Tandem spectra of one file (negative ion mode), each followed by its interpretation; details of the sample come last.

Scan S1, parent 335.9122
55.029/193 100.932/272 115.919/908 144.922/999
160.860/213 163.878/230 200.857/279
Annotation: Reads as inorganic or metal-containing ion. RT 0.3 min. CE 21.5.

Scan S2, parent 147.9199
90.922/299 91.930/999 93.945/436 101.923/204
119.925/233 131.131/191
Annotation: Reads as inorganic or metal-containing ion. RT 0.3 min. CE 21.5.

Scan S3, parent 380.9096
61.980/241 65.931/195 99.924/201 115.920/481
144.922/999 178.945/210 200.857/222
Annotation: Reads as inorganic or metal-containing ion. RT 0.3 min. CE 21.5.

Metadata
Source: Solanum lycopersicum
Instrument: Thermo Q Exactive Plus Orbitrap
Treatment: control (no waterlogging)
Extract: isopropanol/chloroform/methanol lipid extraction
Strain: Moneymaker
Method: C30 reversed phase, negative mode
Material: roots
Sample: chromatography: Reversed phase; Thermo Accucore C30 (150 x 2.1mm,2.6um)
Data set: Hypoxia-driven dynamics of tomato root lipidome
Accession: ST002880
